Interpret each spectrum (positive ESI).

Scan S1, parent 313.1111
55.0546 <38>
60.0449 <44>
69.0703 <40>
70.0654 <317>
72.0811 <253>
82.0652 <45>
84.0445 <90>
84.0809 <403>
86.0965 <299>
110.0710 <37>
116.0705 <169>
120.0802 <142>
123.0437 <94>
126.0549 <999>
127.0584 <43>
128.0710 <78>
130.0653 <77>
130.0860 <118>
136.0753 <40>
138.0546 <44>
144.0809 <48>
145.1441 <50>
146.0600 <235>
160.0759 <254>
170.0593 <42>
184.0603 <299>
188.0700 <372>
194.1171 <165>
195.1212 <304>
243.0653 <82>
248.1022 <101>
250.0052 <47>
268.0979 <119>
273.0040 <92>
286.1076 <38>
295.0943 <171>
Low-mass fragments fit 145.1441 C6H17N4+, 130.0653 C9H8N+, 128.0710 C6H10NO2+, 120.0802 C8H10N+, 116.0705 C5H10NO2+, 86.0965 C5H12N+, 84.0809 C5H10N+, 84.0445 C4H6NO+, 72.0811 C4H10N+, 70.0654 C4H8N+. Elutes at 2.3 min.

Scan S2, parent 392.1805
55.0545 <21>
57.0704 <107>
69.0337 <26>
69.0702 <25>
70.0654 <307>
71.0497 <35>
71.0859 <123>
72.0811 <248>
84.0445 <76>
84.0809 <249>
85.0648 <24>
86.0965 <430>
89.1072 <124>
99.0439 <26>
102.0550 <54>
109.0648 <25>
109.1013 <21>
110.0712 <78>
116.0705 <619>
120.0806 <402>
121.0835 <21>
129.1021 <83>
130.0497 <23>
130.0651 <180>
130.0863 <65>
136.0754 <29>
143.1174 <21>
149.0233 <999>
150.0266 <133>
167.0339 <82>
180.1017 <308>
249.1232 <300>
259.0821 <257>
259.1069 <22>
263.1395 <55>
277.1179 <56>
[M+H]+ of C19H25N3O6; a weak lead is Phe-Glu-Pro, NC(Cc1ccccc1)C(=O)NC(CCC(=O)O)C(=O)N1CCCC1C(=O)O or something close to it. Class: Carboxylic acids and derivatives. (p = 0.51). Elutes at 2.3 min.
Peak assignments: 57.0704 C4H9+ | 70.0654 C4H8N+ | 71.0859 C5H11+ | 72.0811 C4H10N+ | 84.0445 C4H6NO+ | 84.0809 C5H10N+ | 86.0965 C5H12N+ | 89.1072 C4H13N2+ | 102.0550 C4H8NO2+ | 110.0712 C5H8N3+ | 116.0705 C5H10NO2+ | 120.0806 C8H10N+ | 129.1021 C6H13N2O+ | 130.0651 C9H8N+ | 130.0863 C6H12NO2+ | 149.0233 C8H5O3+ | 167.0339 C8H7O4+ | 180.1017 C10H14NO2+ | 249.1232 C13H17N2O3+ loss of C6H9NO3 | 263.1395 C14H19N2O3+ loss of C5H7NO3 | 277.1179 C14H17N2O4+ loss of C5H9NO2
Chance of each structure for C19H25N3O6 [M+H]+: Phe-Glu-Pro, NC(Cc1ccccc1)C(=O)NC(CCC(=O)O)C(=O)N1CCCC1C(=O)O, p=12% | Glu-Phe-Pro, NC(CCC(=O)O)C(=O)NC(Cc1ccccc1)C(=O)N1CCCC1C(=O)O, p=3% | none of these, p=85%

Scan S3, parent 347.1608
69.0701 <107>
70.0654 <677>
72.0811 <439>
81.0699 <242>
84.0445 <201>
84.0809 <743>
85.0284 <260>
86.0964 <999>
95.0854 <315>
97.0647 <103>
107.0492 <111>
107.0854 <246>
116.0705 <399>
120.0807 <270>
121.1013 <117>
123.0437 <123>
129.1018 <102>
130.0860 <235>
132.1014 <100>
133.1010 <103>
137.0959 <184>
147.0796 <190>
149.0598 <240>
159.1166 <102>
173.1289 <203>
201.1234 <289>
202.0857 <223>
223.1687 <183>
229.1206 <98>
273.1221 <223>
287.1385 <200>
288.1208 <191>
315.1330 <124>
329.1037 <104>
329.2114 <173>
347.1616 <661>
Best ion formula, uncertain: C18H23N2O5+. The call may need more than this one scan. (p = 0.57). Elutes at 2.4 min.
Peak assignments: 69.0701 C5H9+ | 70.0654 C4H8N+ | 72.0811 C4H10N+ | 81.0699 C6H9+ | 84.0445 C4H6NO+ | 84.0809 C5H10N+ | 85.0284 C4H5O2+ | 86.0964 C5H12N+ | 95.0854 C7H11+ | 97.0647 C6H9O+ | 107.0492 C7H7O+ | 107.0854 C8H11+ | 116.0705 C5H10NO2+ | 120.0807 C8H10N+ | 121.1013 C9H13+ | 123.0437 C7H7O2+ | 129.1018 C6H13N2O+ | 130.0860 C6H12NO2+ | 132.1014 C6H14NO2+ | 133.1010 C10H13+ | 137.0959 C9H13O+ | 147.0796 C10H11O+ | 149.0598 C9H9O2+ loss of C9H14N2O3 | 159.1166 C12H15+ loss of C6H8N2O5 | 173.1289 C8H17N2O2+ loss of C10H6O3 | 201.1234 C9H17N2O3+ loss of C9H6O2 | 202.0857 C12H12NO2+ loss of C6H11NO3 | 273.1221 C15H17N2O3+ loss of C3H6O2 | 287.1385 C16H19N2O3+ loss of C2H4O2 | 315.1330 C17H19N2O4+ loss of CH4O | 347.1616 precursor

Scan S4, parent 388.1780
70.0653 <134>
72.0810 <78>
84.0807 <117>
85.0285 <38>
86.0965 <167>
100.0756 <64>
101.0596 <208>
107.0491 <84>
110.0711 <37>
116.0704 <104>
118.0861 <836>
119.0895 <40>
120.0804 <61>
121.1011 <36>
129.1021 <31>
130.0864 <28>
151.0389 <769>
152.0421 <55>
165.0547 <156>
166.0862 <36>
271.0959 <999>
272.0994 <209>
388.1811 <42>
Low-mass fragments fit 120.0804 C8H10N+, 118.0861 C5H12NO2+, 116.0704 C5H10NO2+, 86.0965 C5H12N+, 84.0807 C5H10N+, 72.0810 C4H10N+, 70.0653 C4H8N+. Elutes at 2.5 min.

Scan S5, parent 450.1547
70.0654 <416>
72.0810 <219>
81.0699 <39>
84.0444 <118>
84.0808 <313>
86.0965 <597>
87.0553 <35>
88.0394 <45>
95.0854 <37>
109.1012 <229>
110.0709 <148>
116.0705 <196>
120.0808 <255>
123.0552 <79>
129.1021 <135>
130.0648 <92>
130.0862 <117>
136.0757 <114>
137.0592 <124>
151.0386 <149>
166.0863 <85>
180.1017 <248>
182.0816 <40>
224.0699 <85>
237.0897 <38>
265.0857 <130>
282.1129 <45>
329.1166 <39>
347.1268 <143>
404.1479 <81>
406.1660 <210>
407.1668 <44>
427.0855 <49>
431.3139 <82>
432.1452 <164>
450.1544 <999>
Precursor loses H2O to 432.1452, CO2 to 406.1660, CH2O2 to 404.1479. Low-mass fragments fit 130.0648 C9H8N+, 120.0808 C8H10N+, 116.0705 C5H10NO2+, 110.0709 C5H8N3+, 109.1012 C8H13+, 95.0854 C7H11+, 88.0394 C3H6NO2+, 87.0553 C3H7N2O+, 86.0965 C5H12N+, 84.0808 C5H10N+, 84.0444 C4H6NO+, 81.0699 C6H9+, 72.0810 C4H10N+, 70.0654 C4H8N+. Ranked ion formulas (unconfirmed): C17H28N3O9S+, score 0.33; C26H20N5O3+, score 0.11. Elutes at 2.5 min.

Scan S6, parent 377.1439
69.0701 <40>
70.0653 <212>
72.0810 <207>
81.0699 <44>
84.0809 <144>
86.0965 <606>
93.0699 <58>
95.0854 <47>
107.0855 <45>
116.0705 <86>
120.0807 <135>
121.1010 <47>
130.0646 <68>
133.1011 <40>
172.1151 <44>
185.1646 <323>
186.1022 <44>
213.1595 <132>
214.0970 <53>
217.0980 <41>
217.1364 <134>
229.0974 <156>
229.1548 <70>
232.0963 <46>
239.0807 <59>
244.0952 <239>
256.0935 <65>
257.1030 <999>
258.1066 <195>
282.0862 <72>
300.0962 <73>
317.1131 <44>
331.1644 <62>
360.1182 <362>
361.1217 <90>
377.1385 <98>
Tentatively Riboflavin, Cc1cc2nc3c(=O)[nH]c(=O)nc-3n(CC(O)C(O)C(O)CO)c2cc1C (C17H20N4O6, [M+H]+). Class: Pteridines and derivatives. (p = 0.70). Elutes at 2.5 min.
Peak assignments: 69.0701 C5H9+ | 70.0653 C4H8N+ | 72.0810 C4H10N+ | 81.0699 C6H9+ | 84.0809 C5H10N+ | 86.0965 C5H12N+ | 93.0699 C7H9+ | 95.0854 C7H11+ | 107.0855 C8H11+ | 116.0705 C5H10NO2+ | 120.0807 C8H10N+ | 121.1010 C9H13+ | 130.0646 C9H8N+ | 186.1022 C11H12N3+ loss of C6H9NO6 | 214.0970 C12H12N3O+ loss of C5H9NO5 | 217.0980 C12H13N2O2+ loss of C5H8N2O4 | 229.0974 C13H13N2O2+ loss of C4H8N2O4 | 232.0963 C13H14NO3+ loss of C4H7N3O3 | 239.0807 C14H11N2O2+ loss of C3H10N2O4 | 256.0935 C10H14N3O5+ loss of C7H7NO | 282.0862 C15H12N3O3+ loss of C2H9NO3 | 300.0962 C15H14N3O4+ loss of C2H7NO2 | 317.1131 C16H17N2O5+ loss of CH4N2O | 360.1182 C17H18N3O6+ loss of NH3
Chance of each structure for C17H20N4O6 [M+H]+: Riboflavin, Cc1cc2nc3c(=O)[nH]c(=O)nc-3n(CC(O)C(O)C(O)CO)c2cc1C, p=70% | Cc1cc(CC(O)C(O)C(O)CO)c2nc3[nH]c(=O)[nH]c(=O)c3nc2c1C, p=4% | none of these, p=26%

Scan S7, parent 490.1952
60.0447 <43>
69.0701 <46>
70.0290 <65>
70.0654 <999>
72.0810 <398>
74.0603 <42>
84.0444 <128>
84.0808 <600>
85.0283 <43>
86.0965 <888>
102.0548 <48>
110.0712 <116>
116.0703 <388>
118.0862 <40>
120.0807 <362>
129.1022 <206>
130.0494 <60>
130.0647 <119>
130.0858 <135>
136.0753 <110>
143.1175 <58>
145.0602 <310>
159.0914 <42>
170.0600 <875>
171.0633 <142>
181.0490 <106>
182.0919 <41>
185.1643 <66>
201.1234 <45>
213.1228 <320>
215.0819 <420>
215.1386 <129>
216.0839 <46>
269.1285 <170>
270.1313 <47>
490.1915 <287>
Low-mass fragments fit 145.0602 C5H9N2O3+, 130.0647 C9H8N+, 130.0494 C5H8NO3+, 120.0807 C8H10N+, 116.0703 C5H10NO2+, 86.0965 C5H12N+, 84.0808 C5H10N+, 84.0444 C4H6NO+, 72.0810 C4H10N+, 70.0654 C4H8N+, 70.0290 C3H4NO+. Elutes at 2.6 min.

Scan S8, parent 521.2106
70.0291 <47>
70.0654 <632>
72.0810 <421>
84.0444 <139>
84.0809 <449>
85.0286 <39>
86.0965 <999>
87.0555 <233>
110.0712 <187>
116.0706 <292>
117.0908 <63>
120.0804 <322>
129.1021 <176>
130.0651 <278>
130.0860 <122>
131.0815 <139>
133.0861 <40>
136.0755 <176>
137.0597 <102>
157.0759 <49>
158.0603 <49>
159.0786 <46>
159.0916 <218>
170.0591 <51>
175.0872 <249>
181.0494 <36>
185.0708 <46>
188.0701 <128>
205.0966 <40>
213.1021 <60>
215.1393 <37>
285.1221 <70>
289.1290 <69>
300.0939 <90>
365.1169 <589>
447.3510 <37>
Low-mass fragments fit 159.0916 C10H11N2+, 131.0815 C5H11N2O2+, 130.0651 C9H8N+, 120.0804 C8H10N+, 116.0706 C5H10NO2+, 87.0555 C3H7N2O+, 86.0965 C5H12N+, 84.0809 C5H10N+, 84.0444 C4H6NO+, 72.0810 C4H10N+, 70.0654 C4H8N+. Elutes at 2.6 min.

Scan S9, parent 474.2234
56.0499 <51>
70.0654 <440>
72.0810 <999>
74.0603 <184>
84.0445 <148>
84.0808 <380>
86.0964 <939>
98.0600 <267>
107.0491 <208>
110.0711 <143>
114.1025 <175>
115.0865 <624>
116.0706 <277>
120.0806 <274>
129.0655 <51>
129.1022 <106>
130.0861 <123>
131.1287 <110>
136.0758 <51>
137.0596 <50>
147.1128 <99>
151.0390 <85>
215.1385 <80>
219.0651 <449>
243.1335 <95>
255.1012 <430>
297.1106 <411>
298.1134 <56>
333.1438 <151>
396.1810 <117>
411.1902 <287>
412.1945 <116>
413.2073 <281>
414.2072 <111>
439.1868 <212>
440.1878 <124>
Best ion formula, uncertain: C24H32N3O7+. This ion alone may not settle the call. (p = 0.62). Elutes at 2.6 min.
Peak assignments: 56.0499 C3H6N+ | 70.0654 C4H8N+ | 72.0810 C4H10N+ | 74.0603 C3H8NO+ | 84.0445 C4H6NO+ | 84.0808 C5H10N+ | 86.0964 C5H12N+ | 98.0600 C5H8NO+ | 107.0491 C7H7O+ | 110.0711 C5H8N3+ | 114.1025 C5H12N3+ | 115.0865 C5H11N2O+ | 116.0706 C5H10NO2+ | 120.0806 C8H10N+ | 129.0655 C5H9N2O2+ | 129.1022 C6H13N2O+ | 130.0861 C6H12NO2+ | 136.0758 C8H10NO+ | 137.0596 C8H9O2+ | 147.1128 C6H15N2O2+ | 151.0390 C8H7O3+ | 215.1385 C10H19N2O3+ | 219.0651 C12H11O4+ | 243.1335 C11H19N2O4+ | 255.1012 C16H15O3+ | 333.1438 C17H21N2O5+ loss of C7H11NO2 | 396.1810 C23H26NO5+ loss of CH6N2O2 | 411.1902 C23H27N2O5+ loss of CH5NO2 | 413.2073 C23H29N2O5+ loss of CH3NO2 | 439.1868 C24H27N2O6+ loss of H2O + NH3

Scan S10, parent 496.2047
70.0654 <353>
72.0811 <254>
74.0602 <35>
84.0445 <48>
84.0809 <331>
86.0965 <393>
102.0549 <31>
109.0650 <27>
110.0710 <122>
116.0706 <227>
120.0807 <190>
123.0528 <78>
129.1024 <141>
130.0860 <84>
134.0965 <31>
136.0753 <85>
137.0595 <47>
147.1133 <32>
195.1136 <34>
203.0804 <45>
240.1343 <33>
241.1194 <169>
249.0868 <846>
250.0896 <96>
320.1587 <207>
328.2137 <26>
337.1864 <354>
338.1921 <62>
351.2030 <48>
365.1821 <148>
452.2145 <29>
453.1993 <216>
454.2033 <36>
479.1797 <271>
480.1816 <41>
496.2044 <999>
Precursor loses NH3 to 479.1797, HNCO to 453.1993. Low-mass fragments fit 129.1024 C6H13N2O+, 120.0807 C8H10N+, 116.0706 C5H10NO2+, 110.0710 C5H8N3+, 86.0965 C5H12N+, 84.0809 C5H10N+, 84.0445 C4H6NO+, 72.0811 C4H10N+, 70.0654 C4H8N+. Ranked ion formulas (unconfirmed): C24H31N3NaO7+, score 0.26; C21H30N5O9+, score 0.13; C26H30N3O7+, score 0.10. Elutes at 2.6 min.

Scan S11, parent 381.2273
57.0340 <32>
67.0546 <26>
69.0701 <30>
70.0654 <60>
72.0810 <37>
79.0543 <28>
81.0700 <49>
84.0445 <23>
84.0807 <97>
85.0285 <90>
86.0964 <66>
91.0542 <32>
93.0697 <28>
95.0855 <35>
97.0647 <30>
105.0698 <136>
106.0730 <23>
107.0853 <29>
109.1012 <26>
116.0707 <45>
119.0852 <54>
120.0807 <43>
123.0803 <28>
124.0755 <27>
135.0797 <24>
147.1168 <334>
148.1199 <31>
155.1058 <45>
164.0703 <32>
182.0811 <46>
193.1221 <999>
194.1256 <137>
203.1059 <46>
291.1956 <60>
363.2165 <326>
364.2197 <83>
Precursor loses H2O to 363.2165. Low-mass fragments fit 147.1168 C11H15+, 119.0852 C9H11+, 105.0698 C8H9+, 86.0964 C5H12N+, 85.0285 C4H5O2+, 84.0807 C5H10N+, 70.0654 C4H8N+. Ranked ion formulas (unconfirmed): C22H29N4O2+, score 0.28. Elutes at 2.6 min.

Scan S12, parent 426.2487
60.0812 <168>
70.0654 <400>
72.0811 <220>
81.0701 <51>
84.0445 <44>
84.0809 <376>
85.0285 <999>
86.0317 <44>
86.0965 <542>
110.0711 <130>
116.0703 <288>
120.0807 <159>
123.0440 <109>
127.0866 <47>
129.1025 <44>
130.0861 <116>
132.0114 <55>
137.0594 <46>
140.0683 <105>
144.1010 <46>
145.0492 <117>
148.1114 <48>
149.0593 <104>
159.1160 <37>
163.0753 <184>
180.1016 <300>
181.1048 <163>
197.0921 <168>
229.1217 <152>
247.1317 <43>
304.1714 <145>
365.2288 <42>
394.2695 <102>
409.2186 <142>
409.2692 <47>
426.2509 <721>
Low-mass fragments fit 120.0807 C8H10N+, 116.0703 C5H10NO2+, 86.0965 C5H12N+, 85.0285 C4H5O2+, 84.0809 C5H10N+, 81.0701 C6H9+, 72.0811 C4H10N+, 70.0654 C4H8N+, 60.0812 C3H10N+. Elutes at 2.7 min.

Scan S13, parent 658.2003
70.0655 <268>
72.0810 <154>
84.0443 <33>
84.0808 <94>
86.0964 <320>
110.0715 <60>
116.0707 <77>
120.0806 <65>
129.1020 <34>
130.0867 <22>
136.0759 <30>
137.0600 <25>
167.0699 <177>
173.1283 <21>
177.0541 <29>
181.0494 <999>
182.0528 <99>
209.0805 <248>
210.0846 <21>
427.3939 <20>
Best ion formula, uncertain: C28H36NO17+. This scan alone may not settle the call. (p = 0.69). Elutes at 2.7 min.
Peak assignments: 70.0655 C4H8N+ | 72.0810 C4H10N+ | 84.0808 C5H10N+ | 86.0964 C5H12N+ | 116.0707 C5H10NO2+ | 120.0806 C8H10N+ | 167.0699 C9H11O3+ | 181.0494 C9H9O4+ | 209.0805 C11H13O4+

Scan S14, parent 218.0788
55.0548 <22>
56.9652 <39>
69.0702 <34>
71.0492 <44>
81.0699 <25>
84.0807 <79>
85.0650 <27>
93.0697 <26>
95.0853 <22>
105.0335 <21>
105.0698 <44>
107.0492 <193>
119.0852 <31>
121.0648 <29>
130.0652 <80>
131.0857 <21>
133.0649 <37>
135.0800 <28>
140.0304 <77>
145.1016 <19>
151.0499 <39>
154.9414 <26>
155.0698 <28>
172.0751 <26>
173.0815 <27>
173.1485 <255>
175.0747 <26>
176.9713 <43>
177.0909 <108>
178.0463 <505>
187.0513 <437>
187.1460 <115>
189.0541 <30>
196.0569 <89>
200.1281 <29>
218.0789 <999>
Low-mass fragments fit 119.0852 C9H11+, 105.0698 C8H9+, 93.0697 C7H9+, 85.0650 C5H9O+, 84.0807 C5H10N+, 69.0702 C5H9+. Elutes at 2.8 min.

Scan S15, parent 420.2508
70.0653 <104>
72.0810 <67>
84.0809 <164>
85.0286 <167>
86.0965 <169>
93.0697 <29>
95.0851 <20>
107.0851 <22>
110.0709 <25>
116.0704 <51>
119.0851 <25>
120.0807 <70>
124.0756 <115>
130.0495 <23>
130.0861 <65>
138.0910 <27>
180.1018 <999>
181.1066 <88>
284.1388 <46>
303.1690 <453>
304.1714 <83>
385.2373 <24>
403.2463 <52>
Low-mass fragments fit 120.0807 C8H10N+, 116.0704 C5H10NO2+, 86.0965 C5H12N+, 85.0286 C4H5O2+, 84.0809 C5H10N+, 72.0810 C4H10N+, 70.0653 C4H8N+. Ranked ion formulas (unconfirmed): C20H39NO6P+, score 0.23. Elutes at 2.8 min.

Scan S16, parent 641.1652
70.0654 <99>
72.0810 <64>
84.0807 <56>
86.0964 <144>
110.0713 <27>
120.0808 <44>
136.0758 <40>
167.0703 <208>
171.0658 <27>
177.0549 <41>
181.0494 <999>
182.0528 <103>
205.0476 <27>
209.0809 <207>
Low-mass fragments fit 86.0964 C5H12N+, 84.0807 C5H10N+, 72.0810 C4H10N+, 70.0654 C4H8N+. Elutes at 2.8 min.

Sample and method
Species: Mus musculus
Mass spectrometer: Q Exactive
Preparation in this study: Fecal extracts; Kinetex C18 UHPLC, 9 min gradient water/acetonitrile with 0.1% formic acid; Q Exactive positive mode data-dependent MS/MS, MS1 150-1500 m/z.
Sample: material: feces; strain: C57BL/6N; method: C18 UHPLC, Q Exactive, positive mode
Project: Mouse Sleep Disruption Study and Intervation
Keywords: Sleep Disruption
Accession: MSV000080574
